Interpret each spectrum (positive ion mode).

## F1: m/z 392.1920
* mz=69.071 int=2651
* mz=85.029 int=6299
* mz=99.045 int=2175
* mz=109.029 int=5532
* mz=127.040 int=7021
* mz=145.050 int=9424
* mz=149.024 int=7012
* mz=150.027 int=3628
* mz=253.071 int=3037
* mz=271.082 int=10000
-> Likely formula C17H26O9 ([M+NH4]+, ion C17H30NO9+). (p = 0.96). Observed at 570 s.
Annotated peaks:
  149.024 C8H5O3+
  145.050 C6H9O4+
  127.040 C6H7O3+
  109.029 C6H5O2+
  99.045 C5H7O2+
  85.029 C4H5O2+
  69.071 C5H9+

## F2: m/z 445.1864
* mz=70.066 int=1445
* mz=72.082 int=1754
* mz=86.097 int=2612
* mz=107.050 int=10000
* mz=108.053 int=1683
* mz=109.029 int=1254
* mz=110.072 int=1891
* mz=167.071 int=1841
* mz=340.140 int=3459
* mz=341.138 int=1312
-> Small ions: 110.072 C5H8N3+, 109.029 C6H5O2+, 107.050 C7H7O+, 86.097 C5H12N+, 70.066 C4H8N+. Often a marker: 110.072 (histidine immonium), 86.097 (leucine or isoleucine immonium); isomers are possible. No confident formula. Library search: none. Observed at 597 s.

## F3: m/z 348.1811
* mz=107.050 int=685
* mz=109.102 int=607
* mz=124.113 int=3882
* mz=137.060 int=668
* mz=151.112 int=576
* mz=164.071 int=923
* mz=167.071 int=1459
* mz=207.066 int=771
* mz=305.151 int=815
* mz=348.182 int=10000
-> Likely formula C19H25NO5 ([M+H]+, ion C19H26NO5+). (p = 0.74). Observed at 599 s.
Annotated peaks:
  348.182 precursor
  207.066 C11H11O4+
  167.071 C9H11O3+
  164.071 C9H10NO2+
  151.112 C10H15O+
  137.060 C8H9O2+
  124.113 C8H14N+
  109.102 C8H13+
  107.050 C7H7O+

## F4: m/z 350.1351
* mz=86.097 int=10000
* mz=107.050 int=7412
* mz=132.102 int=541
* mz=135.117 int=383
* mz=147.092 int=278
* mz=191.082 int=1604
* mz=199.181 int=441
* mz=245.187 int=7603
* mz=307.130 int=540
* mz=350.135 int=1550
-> Small ions: 132.102 C6H14NO2+, 107.050 C7H7O+, 86.097 C5H12N+. Often a marker: 86.097 (leucine or isoleucine immonium); isomers are possible. No confident formula. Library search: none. Observed at 612 s.

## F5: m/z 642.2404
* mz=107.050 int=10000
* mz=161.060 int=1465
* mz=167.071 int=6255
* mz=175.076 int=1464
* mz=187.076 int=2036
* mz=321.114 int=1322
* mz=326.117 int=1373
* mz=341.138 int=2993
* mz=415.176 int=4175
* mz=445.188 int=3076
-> [M+NH4]+ of C29H36O15; probably Bletilloside A, COc1cc(C=CC(=O)OCc2ccc(OC3OC(CO)C(O)C(O)C3O)cc2)ccc1OC1OC(CO)C(O)C(O)C1O or a near isomer. (p = 0.76). Observed at 594 s.
Candidates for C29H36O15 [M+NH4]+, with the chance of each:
  Bletilloside A, COc1cc(C=CC(=O)OCc2ccc(OC3OC(CO)C(O)C(O)C3O)cc2)ccc1OC1OC(CO)C(O)C(O)C1O, p=27%
  other, p=73%
Annotated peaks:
  445.188 C24H29O8+
  415.176 C23H27O7+
  326.117 C19H18O5+•
  321.114 C20H17O4+
  187.076 C12H11O2+
  175.076 C11H11O2+
  167.071 C9H11O3+
  161.060 C10H9O2+
  107.050 C7H7O+

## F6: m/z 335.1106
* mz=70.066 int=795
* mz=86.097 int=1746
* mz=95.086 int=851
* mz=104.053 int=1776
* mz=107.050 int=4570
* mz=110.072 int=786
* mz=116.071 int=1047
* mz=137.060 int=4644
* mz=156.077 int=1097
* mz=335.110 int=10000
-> Small ions: 156.077 C6H10N3O2+, 116.071 C5H10NO2+, 110.072 C5H8N3+, 107.050 C7H7O+, 95.086 C7H11+, 86.097 C5H12N+, 70.066 C4H8N+. Often a marker: 110.072 (histidine immonium), 86.097 (leucine or isoleucine immonium), 70.066 (proline immonium); isomers are possible. No confident formula. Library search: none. Observed at 630 s.

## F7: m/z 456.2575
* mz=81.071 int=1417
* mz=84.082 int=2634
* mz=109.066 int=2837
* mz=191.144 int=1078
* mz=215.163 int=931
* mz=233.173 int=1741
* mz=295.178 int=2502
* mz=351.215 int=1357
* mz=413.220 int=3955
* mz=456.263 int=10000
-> Small ions: 109.066 C7H9O+, 84.082 C5H10N+, 81.071 C6H9+. Often a marker: 84.082 (lysine or pipecolate immonium); isomers are possible. No confident formula. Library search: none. Observed at 573 s.

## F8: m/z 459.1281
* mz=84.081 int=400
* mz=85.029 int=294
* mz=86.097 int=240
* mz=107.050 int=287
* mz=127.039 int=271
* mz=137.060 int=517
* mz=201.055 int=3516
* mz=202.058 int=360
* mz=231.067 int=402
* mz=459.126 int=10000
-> Small ions: 127.039 C6H7O3+, 107.050 C7H7O+, 86.097 C5H12N+, 85.029 C4H5O2+, 84.081 C5H10N+. No confident formula. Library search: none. Observed at 569 s.

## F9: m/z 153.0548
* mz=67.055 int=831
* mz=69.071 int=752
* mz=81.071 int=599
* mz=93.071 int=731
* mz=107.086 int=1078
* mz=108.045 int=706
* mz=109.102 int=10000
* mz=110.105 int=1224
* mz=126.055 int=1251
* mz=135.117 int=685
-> Tentative composition C8H9O3+. Much of the strong signal is not assigned to this ion. Observed at 597 s.

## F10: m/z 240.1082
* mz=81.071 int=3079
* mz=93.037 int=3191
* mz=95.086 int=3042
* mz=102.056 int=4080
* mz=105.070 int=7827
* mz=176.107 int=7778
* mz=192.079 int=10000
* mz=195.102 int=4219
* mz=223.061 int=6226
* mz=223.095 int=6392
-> Small ions: 102.056 C4H8NO2+. No confident formula. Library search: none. Observed at 553 s.

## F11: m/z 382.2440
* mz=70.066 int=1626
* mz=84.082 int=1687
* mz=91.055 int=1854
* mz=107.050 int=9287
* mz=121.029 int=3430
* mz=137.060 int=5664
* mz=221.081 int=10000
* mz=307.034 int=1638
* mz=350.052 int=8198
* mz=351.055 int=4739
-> Small ions: 107.050 C7H7O+, 91.055 C7H7+, 84.082 C5H10N+, 70.066 C4H8N+. Often a marker: 91.055 (benzyl or tropylium), 84.082 (lysine or pipecolate immonium), 70.066 (proline immonium); isomers are possible. No confident formula. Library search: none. Observed at 567 s.

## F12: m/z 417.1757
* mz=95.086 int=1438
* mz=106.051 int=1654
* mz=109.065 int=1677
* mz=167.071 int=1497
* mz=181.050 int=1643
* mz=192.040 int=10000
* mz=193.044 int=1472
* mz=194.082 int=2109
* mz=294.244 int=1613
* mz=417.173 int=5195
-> Small ions: 109.065 C7H9O+, 106.051 C3H8NO3+, 95.086 C7H11+. No confident formula. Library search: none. Observed at 621 s.

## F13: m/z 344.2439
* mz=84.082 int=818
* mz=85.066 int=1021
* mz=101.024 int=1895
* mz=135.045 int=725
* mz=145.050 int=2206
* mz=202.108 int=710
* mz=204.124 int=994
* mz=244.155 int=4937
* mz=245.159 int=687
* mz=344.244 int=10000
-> Likely formula C18H33NO5 ([M+H]+, ion C18H34NO5+). (p = 0.81). Observed at 574 s.
Annotated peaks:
  344.244 precursor
  244.155 C12H22NO4+
  204.124 C9H18NO4+
  202.108 C9H16NO4+
  145.050 C6H9O4+
  135.045 C8H7O2+
  101.024 C4H5O3+
  85.066 C5H9O+
  84.082 C5H10N+

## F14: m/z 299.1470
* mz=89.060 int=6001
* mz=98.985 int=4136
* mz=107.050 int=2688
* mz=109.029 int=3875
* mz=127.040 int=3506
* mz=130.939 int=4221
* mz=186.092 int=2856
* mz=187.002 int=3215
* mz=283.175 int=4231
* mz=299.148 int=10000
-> Tentative composition C13H24NaO6+. This spectrum alone may not be enough to confirm it. (p = 0.72). Observed at 570 s.
Annotated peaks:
  299.148 precursor
  127.040 C6H7O3+
  109.029 C6H5O2+
  107.050 C7H7O+
  89.060 C4H9O2+

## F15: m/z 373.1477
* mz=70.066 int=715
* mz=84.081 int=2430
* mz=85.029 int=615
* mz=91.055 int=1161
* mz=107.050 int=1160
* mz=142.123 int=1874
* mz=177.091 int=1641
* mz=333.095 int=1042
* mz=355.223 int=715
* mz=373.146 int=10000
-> Small ions: 142.123 C8H16NO+, 107.050 C7H7O+, 91.055 C7H7+, 85.029 C4H5O2+, 84.081 C5H10N+, 70.066 C4H8N+. Often a marker: 91.055 (benzyl or tropylium), 84.081 (lysine or pipecolate immonium), 70.066 (proline immonium); isomers are possible. No confident formula. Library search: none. Observed at 552 s.

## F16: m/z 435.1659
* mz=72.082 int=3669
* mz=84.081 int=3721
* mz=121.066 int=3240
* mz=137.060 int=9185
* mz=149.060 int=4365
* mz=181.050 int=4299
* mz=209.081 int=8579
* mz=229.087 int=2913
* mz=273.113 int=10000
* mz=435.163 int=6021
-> Neutral losses: C6H10O5 to 273.113. Small ions: 121.066 C8H9O+, 84.081 C5H10N+, 72.082 C4H10N+. Often a marker: 84.081 (lysine or pipecolate immonium); isomers are possible. Candidate ion formulas, none certain: C23H23N4O5+ (score 0.08, explains 96%). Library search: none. Observed at 579 s.

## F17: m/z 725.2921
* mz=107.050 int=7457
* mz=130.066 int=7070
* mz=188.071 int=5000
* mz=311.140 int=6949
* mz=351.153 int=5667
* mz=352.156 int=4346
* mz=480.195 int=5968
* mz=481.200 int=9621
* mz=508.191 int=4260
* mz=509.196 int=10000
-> Small ions: 130.066 C9H8N+, 107.050 C7H7O+. Often a marker: 130.066 (indole methylene); isomers are possible. No confident formula. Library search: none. Observed at 560 s.

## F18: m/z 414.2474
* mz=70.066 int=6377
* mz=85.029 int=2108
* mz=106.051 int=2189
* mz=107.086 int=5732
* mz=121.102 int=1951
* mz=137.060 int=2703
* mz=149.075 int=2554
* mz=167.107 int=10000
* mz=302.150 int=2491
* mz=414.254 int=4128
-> Small ions: 121.102 C9H13+, 107.086 C8H11+, 106.051 C3H8NO3+, 85.029 C4H5O2+, 70.066 C4H8N+. Often a marker: 70.066 (proline immonium); isomers are possible. Candidate ion formulas, none certain: C19H37NNaO7+ (score 0.15, explains 83%). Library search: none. Observed at 631 s.

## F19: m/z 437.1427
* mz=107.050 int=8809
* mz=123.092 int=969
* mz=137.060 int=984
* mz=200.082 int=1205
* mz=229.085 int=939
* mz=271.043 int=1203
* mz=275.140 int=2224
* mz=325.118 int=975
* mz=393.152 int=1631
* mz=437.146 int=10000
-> Small ions: 123.092 C7H11N2+, 107.050 C7H7O+. Candidate ion formulas, none certain: C17H21N6O8+ (score 0.10, explains 86%). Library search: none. Observed at 555 s.

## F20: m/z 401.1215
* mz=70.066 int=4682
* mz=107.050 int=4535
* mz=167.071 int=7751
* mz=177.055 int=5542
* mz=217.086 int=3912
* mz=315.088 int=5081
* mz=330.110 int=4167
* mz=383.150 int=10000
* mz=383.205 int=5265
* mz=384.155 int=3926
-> Small ions: 107.050 C7H7O+, 70.066 C4H8N+. Often a marker: 70.066 (proline immonium); isomers are possible. No confident formula. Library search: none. Observed at 579 s.

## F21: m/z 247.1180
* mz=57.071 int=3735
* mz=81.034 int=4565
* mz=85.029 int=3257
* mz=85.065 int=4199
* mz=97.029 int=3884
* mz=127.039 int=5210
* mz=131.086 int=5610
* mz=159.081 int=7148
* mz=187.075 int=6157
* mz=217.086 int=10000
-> Neutral losses: C6H10O5 to 85.065. Small ions: 127.039 C6H7O3+, 97.029 C5H5O2+, 85.065 C5H9O+, 85.029 C4H5O2+, 81.034 C5H5O+, 57.071 C4H9+. No confident formula. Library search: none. Observed at 632 s.

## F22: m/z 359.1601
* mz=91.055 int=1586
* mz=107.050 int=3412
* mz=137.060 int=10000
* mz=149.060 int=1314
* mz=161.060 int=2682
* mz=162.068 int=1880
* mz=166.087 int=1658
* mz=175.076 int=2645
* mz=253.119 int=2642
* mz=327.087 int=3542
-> Small ions: 107.050 C7H7O+, 91.055 C7H7+. Often a marker: 91.055 (benzyl or tropylium); isomers are possible. No confident formula. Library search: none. Observed at 563 s.

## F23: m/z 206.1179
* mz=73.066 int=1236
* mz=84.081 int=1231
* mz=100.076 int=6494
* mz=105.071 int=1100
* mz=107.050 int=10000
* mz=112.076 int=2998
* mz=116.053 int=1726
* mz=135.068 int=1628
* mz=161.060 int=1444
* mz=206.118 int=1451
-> Likely formula C12H15NO2 ([M+H]+, ion C12H16NO2+). (p = 0.80). Observed at 586 s.
Annotated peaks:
  206.118 precursor
  161.060 C10H9O2+ (C2H7N lost)
  135.068 C8H9NO+•
  112.076 C6H10NO+ (C6H6O lost)
  107.050 C7H7O+ (C5H9NO lost)
  105.071 C8H9+
  100.076 C5H10NO+
  84.081 C5H10N+
  73.066 C4H9O+

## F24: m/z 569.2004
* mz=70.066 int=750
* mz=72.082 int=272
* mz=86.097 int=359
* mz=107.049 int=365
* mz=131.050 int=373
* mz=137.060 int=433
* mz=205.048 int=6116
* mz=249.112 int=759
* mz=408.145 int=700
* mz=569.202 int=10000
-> Small ions: 107.049 C7H7O+, 86.097 C5H12N+, 70.066 C4H8N+. No confident formula. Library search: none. Observed at 557 s.

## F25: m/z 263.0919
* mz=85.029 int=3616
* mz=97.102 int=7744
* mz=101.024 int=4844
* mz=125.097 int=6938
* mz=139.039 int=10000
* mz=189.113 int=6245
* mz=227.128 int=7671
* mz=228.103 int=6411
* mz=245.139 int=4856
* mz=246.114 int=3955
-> Tentative composition C14H15O5+. This spectrum alone may not be enough to confirm it. Observed at 618 s.

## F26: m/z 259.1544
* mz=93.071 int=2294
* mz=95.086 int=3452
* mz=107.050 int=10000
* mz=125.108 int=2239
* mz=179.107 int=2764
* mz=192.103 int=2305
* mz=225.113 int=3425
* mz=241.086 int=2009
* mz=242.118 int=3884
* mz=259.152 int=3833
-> Small ions: 125.108 C7H13N2+, 95.086 C7H11+, 93.071 C7H9+. No confident formula. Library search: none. Observed at 569 s.

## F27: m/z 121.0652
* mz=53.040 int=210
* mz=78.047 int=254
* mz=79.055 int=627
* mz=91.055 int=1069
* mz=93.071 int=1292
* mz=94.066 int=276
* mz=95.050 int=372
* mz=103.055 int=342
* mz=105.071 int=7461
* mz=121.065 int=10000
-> Composition C8H9O+; not identified further. Observed at 562 s.

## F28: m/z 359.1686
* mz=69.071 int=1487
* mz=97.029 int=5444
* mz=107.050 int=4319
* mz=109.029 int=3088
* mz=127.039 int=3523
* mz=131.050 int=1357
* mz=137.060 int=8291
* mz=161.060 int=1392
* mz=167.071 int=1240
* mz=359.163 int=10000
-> Small ions: 137.060 C8H9O2+, 127.039 C6H7O3+, 109.029 C6H5O2+, 97.029 C5H5O2+, 69.071 C5H9+. No confident formula. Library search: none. Observed at 591 s.

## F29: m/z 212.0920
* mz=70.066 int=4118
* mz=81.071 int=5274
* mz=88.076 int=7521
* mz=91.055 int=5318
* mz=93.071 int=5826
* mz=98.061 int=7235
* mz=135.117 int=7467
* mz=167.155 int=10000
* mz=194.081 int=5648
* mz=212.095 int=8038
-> Neutral losses: H2O to 194.081. Small ions: 98.061 C5H8NO+, 93.071 C7H9+, 91.055 C7H7+, 88.076 C4H10NO+, 81.071 C6H9+. Often a marker: 91.055 (benzyl or tropylium); isomers are possible. No confident formula. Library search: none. Observed at 616 s.

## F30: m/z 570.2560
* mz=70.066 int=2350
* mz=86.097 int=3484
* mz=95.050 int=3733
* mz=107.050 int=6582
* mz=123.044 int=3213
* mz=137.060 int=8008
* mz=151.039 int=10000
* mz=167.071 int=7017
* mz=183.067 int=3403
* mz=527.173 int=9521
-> Tentative composition C27H40NO12+. (p = 0.51). Observed at 622 s.
Annotated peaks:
  183.067 C9H11O4+
  167.071 C9H11O3+
  151.039 C8H7O3+
  137.060 C8H9O2+
  123.044 C7H7O2+
  107.050 C7H7O+
  95.050 C6H7O+

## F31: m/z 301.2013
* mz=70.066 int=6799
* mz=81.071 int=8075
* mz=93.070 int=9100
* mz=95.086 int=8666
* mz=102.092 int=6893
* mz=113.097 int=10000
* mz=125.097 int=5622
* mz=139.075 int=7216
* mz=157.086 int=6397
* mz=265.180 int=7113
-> Neutral losses: 2 H2O to 265.180. Small ions: 157.086 C8H13O3+, 125.097 C8H13O+, 113.097 C7H13O+, 102.092 C5H12NO+, 95.086 C7H11+, 93.070 C7H9+, 81.071 C6H9+, 70.066 C4H8N+. Often a marker: 70.066 (proline immonium); isomers are possible. No confident formula. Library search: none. Observed at 630 s.

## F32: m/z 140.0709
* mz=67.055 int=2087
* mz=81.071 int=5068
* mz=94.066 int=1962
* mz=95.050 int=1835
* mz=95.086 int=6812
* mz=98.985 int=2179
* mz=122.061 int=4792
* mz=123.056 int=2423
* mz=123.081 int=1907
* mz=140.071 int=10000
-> Composition C7H10NO2+; not identified further. (p = 0.99). Observed at 616 s.
Annotated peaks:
  140.071 precursor
  122.061 C7H8NO+ (H2O lost)
  95.050 C6H7O+ (CH3NO lost)
  94.066 C6H8N+ (CH2O2 lost)
  81.071 C6H9+ (CHNO2 lost)
  67.055 C5H7+ (C2H3NO2 lost)

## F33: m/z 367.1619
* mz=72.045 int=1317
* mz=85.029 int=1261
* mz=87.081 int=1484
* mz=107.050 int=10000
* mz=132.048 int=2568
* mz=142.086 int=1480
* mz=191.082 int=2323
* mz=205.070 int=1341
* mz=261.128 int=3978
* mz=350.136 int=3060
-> Neutral losses: NH3 to 350.136. Small ions: 107.050 C7H7O+, 87.081 C5H11O+, 85.029 C4H5O2+, 72.045 C3H6NO+. No confident formula. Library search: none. Observed at 613 s.

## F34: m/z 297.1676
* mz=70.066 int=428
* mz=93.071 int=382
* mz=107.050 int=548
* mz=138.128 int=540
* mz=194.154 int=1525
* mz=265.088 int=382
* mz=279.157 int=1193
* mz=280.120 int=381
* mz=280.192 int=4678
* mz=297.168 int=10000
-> Composition C14H26NaO5+; not identified further. This ion alone may not settle the call. Observed at 579 s.

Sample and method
Organism: Cyrtopodium glutiniferum
Instrument: Q Exactive Plus
Preparation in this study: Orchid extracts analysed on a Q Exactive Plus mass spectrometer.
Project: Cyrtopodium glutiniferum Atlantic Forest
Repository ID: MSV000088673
